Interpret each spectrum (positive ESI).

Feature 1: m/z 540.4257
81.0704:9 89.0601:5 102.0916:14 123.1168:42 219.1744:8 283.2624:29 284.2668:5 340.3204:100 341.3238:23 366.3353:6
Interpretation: Likely formula C31H57NO6 ([M+H]+, ion C31H58NO6+). Class: Fatty Acyls. Confidence 0.79. Retention time: 1765 s.
Peaks:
m/z 81.0704 C6H9+
m/z 102.0916 C5H12NO+
m/z 123.1168 C9H15+
m/z 219.1744 C15H23O+
m/z 340.3204 C21H42NO2+
Possible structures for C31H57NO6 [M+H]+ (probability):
CCCCCCCCCCCCCCCC(=O)OCCN1C(C)(C)CC(OC(=O)CCC(=O)O)CC1(C)C (in silico), p=23%
none of these, p=77%

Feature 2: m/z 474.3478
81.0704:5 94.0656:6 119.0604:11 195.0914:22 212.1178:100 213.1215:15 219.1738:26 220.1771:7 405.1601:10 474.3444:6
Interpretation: Small ions: 119.0604 C7H7N2+, 94.0656 C6H8N+, 81.0704 C6H9+. Formula: undetermined. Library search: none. Retention time: 1759 s.

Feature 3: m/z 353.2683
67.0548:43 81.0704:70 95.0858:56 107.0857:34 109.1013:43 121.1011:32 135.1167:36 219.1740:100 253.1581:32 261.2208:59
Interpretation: A weak lead: MG 18:3, C21H36O4, [M+H]+. Confidence 0.60. Retention time: 1764 s.
Peaks:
m/z 67.0548 C5H7+
m/z 81.0704 C6H9+
m/z 95.0858 C7H11+
m/z 107.0857 C8H11+
m/z 109.1013 C8H13+
m/z 121.1011 C9H13+
m/z 135.1167 C10H15+
m/z 219.1740 C15H23O+ loss of C6H14O3
m/z 261.2208 C18H29O+ loss of C3H8O3

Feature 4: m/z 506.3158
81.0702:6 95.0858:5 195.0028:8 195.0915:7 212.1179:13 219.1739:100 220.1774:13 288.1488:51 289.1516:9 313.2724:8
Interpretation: Small ions: 95.0858 C7H11+, 81.0702 C6H9+. Formula: undetermined. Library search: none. Retention time: 1760 s.

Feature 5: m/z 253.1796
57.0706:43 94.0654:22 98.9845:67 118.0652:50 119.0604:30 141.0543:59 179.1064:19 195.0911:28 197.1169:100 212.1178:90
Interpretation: Likely formula C15H24O3 ([M+H]+, ion C15H25O3+). Some main peaks are unassigned, so the spectrum may be mixed. Retention time: 1762 s.

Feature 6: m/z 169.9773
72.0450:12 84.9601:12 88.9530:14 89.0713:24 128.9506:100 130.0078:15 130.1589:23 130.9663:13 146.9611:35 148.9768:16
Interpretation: Reads as inorganic or metal-containing ion. Confidence 0.80. Retention time: 1760 s.

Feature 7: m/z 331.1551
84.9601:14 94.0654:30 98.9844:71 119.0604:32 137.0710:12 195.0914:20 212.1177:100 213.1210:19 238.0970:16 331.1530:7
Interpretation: Best ion formula, uncertain: C20H19N4O+. Class: Benzene and substituted derivatives. Confidence 0.69. Retention time: 1761 s.
Peaks:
m/z 94.0654 C6H8N+
m/z 119.0604 C7H7N2+
m/z 137.0710 C7H9N2O+ loss of C13H10N2
m/z 195.0914 C13H11N2+ loss of C7H8N2O
m/z 212.1177 C13H14N3+ loss of C7H5NO
m/z 238.0970 C14H12N3O+ loss of C6H7N
m/z 331.1530 precursor
Possible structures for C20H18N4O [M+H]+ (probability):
1-(N,N'-diphenylcarbamimidoyl)-3-phenylurea, O=C(NC(=Nc1ccccc1)Nc1ccccc1)Nc1ccccc1, p=34%
none of these, p=66%

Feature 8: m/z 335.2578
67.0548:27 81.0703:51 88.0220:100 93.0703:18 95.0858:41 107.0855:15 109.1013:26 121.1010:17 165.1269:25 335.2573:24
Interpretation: The ion is C21H35O3+. Confidence 1.00. Retention time: 1769 s.
Peaks:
m/z 67.0548 C5H7+
m/z 81.0703 C6H9+
m/z 93.0703 C7H9+
m/z 95.0858 C7H11+
m/z 107.0855 C8H11+
m/z 109.1013 C8H13+
m/z 121.1010 C9H13+
m/z 165.1269 C11H17O+ loss of C10H18O2
m/z 335.2573 precursor

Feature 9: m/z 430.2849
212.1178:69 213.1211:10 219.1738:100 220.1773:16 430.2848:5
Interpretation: Best ion formula, uncertain: C28H36N3O+. Confidence 0.63. Retention time: 1767 s.
Peaks:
m/z 212.1178 C13H14N3+
m/z 219.1738 C15H23O+
m/z 430.2848 precursor
Possible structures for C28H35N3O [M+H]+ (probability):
CC(C)(C)c1cc(CNC(=Nc2ccccc2)Nc2ccccc2)cc(C(C)(C)C)c1O (in silico), p=13%
none of these, p=87%

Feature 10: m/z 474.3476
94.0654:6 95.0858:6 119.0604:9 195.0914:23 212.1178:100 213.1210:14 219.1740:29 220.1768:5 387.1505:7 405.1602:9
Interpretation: Small ions: 119.0604 C7H7N2+, 95.0858 C7H11+, 94.0654 C6H8N+. Formula: undetermined. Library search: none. Retention time: 1770 s.

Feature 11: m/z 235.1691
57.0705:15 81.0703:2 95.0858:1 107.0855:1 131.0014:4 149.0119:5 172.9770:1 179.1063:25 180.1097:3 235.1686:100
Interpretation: [M+H]+ of C15H22O2; a weak lead is 3,5-Ditert-butyl-4-hydroxybenzaldehyde, CC(C)(C)c1cc(C=O)cc(C(C)(C)C)c1O or something close to it. Confidence 0.55. Retention time: 1764 s.
Peaks:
m/z 57.0705 C4H9+ loss of C11H14O2
m/z 81.0703 C6H9+ loss of C9H14O2
m/z 95.0858 C7H11+ loss of C8H12O2
m/z 107.0855 C8H11+ loss of C7H12O2
m/z 179.1063 C11H15O2+ loss of C4H8
m/z 235.1686 precursor
Possible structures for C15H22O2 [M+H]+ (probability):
3,5-Ditert-butyl-4-hydroxybenzaldehyde, CC(C)(C)c1cc(C=O)cc(C(C)(C)C)c1O, p=42%
3,5-Di-tert-butylsalicylaldehyde, CC(C)(C)c1cc(C=O)c(O)c(C(C)(C)C)c1, p=6%
none of these, p=52%

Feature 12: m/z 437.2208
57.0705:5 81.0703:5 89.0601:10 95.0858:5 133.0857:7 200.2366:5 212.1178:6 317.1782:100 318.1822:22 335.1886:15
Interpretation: Small ions: 133.0857 C6H13O3+, 89.0601 C4H9O2+. Formula: undetermined. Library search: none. Retention time: 1767 s.

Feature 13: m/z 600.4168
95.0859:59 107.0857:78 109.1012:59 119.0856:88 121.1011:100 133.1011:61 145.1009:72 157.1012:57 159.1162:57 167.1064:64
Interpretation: Small ions: 157.1012 C12H13+, 145.1009 C11H13+, 133.1011 C10H13+, 121.1011 C9H13+, 119.0856 C9H11+, 109.1012 C8H13+, 107.0857 C8H11+, 95.0859 C7H11+. Formula candidates: C36H59NO4P+, score 0.17. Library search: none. Retention time: 1763 s.

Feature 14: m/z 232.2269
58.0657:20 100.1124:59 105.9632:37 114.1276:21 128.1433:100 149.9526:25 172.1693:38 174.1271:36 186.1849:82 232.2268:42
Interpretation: Best ion formula, uncertain: C13H30NO2+. Confidence 0.79. Retention time: 1767 s.
Peaks:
m/z 58.0657 C3H8N+ loss of C10H22O2
m/z 100.1124 C6H14N+ loss of C7H16O2
m/z 114.1276 C7H16N+ loss of C6H14O2
m/z 128.1433 C8H18N+ loss of C5H12O2
m/z 172.1693 C10H22NO+ loss of C3H8O
m/z 186.1849 C11H24NO+ loss of C2H6O
m/z 232.2268 precursor

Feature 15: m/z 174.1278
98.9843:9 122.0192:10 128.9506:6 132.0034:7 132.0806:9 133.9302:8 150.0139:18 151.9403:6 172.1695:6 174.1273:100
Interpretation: Best ion formula, uncertain: C12H16N+. The call may need more than this one scan. Retention time: 1762 s.

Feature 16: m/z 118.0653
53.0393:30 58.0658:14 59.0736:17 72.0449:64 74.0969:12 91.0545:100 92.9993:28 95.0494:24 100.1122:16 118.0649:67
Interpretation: The ion is C8H8N+. Retention time: 1769 s.

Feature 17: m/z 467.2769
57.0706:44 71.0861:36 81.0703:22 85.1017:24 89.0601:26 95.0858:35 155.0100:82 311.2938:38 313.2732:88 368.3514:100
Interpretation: Best ion formula, uncertain: C22H44O8P+. Confidence 0.68. Retention time: 1769 s.
Peaks:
m/z 57.0706 C4H9+
m/z 71.0861 C5H11+
m/z 81.0703 C6H9+
m/z 85.1017 C6H13+
m/z 89.0601 C4H9O2+
m/z 95.0858 C7H11+
m/z 155.0100 C3H8O5P+
m/z 311.2938 C20H39O2+ loss of C2H5O6P
m/z 313.2732 C19H37O3+ loss of C3H7O5P

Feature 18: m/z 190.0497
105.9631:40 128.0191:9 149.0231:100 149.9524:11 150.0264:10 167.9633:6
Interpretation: Best ion formula, uncertain: C10H8NO3+. Confidence 0.53. Retention time: 1765 s.
Peaks:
m/z 149.0231 C8H5O3+ loss of C2H3N

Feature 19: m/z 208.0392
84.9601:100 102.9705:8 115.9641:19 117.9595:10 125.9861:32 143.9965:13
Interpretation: Likely calcium adduct ion: CaC7H10N3O2+. Confidence 0.80. Retention time: 1762 s.

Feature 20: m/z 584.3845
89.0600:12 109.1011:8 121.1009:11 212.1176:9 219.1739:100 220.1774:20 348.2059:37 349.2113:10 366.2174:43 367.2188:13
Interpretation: Small ions: 121.1009 C9H13+, 109.1011 C8H13+, 89.0600 C4H9O2+. Formula: undetermined. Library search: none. Retention time: 1759 s.

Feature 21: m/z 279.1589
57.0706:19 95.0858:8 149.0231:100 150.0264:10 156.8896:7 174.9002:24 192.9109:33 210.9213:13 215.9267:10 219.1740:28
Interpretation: Likely formula C16H22O4 ([M+H]+, ion C16H23O4+). Class: Benzene and substituted derivatives. Confidence 0.79. Retention time: 1770 s.
Peaks:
m/z 57.0706 C4H9+
m/z 95.0858 C7H11+ loss of C9H12O4
m/z 149.0231 C8H5O3+ loss of C8H18O
Possible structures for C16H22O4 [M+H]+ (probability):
Dibutyl phthalate, CCCCOC(=O)c1ccccc1C(=O)OCCCC, p=15%
Diisobutyl phthalate, CC(C)COC(=O)c1ccccc1C(=O)OCC(C)C, p=5%
none of these, p=80%

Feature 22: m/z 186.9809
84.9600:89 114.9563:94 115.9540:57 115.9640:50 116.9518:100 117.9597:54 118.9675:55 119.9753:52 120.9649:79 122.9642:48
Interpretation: Reads as inorganic or metal-containing ion. Confidence 0.80. Retention time: 1764 s.

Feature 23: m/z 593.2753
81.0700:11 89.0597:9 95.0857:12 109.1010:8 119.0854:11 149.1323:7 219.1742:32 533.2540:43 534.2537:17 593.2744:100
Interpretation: Best ion formula, uncertain: C35H37N4O5+. This scan alone may not settle the call. Confidence 0.76. Retention time: 1770 s.
Peaks:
m/z 81.0700 C6H9+
m/z 95.0857 C7H11+
m/z 109.1010 C8H13+
m/z 119.0854 C9H11+
m/z 149.1323 C11H17+
m/z 219.1742 C15H23O+
m/z 533.2540 C33H33N4O3+ loss of C2H4O2
m/z 593.2744 precursor

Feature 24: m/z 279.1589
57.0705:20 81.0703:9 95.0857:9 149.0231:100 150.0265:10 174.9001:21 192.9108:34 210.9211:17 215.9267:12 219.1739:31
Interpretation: Likely formula C16H22O4 ([M+H]+, ion C16H23O4+). Class: Benzene and substituted derivatives. Confidence 0.79. Retention time: 1759 s.
Peaks:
m/z 57.0705 C4H9+
m/z 81.0703 C6H9+ loss of C10H14O4
m/z 95.0857 C7H11+ loss of C9H12O4
m/z 149.0231 C8H5O3+ loss of C8H18O
Possible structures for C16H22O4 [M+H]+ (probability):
Dibutyl phthalate, CCCCOC(=O)c1ccccc1C(=O)OCCCC, p=15%
Diisobutyl phthalate, CC(C)COC(=O)c1ccccc1C(=O)OCC(C)C, p=5%
none of these, p=80%

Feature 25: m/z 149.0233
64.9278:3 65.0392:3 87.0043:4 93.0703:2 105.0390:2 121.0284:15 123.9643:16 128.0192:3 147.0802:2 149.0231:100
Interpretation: Best ion formula, uncertain: C8H5O3+. May be an in-source fragment. Retention time: 1763 s.

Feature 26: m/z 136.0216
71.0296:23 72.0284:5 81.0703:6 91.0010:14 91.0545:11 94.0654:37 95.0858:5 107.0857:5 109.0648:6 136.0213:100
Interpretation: Best ion formula, uncertain: C7H6NS+. The call may need more than this one scan. Retention time: 1764 s.

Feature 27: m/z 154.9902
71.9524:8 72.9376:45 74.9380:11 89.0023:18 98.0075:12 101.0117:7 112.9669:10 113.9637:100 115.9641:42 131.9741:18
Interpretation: Reads as inorganic or metal-containing ion. Confidence 0.80. Retention time: 1763 s.

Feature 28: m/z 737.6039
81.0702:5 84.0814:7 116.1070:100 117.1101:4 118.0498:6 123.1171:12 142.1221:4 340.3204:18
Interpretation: Formula candidates: C43H81N2O7+, score 0.57. Under C43H81N2O7+: fragment formulas: 340.3204 C21H42NO2+, 142.1221 C8H16NO+, 123.1171 C9H15+, 118.0498 C4H8NO3+, 116.1070 C6H14NO+, 84.0814 C5H10N+, 81.0702 C6H9+. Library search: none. Retention time: 1762 s.

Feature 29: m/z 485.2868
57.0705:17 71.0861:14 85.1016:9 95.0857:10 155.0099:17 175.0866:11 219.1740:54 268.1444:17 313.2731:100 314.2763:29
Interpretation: Best ion formula, uncertain: C22H46O9P+. Retention time: 1764 s.

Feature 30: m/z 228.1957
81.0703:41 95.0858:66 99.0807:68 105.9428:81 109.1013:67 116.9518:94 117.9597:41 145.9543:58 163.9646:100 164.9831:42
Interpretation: Best ion formula, uncertain: C13H26NO2+. Retention time: 1768 s.

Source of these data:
Source: Nelumbo nucifera
Acquired on: Q Exactive
Study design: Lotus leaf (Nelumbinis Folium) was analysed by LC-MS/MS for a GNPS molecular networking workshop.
Sample: material: leaf; method: Q Exactive
Study: Workshop molecular network
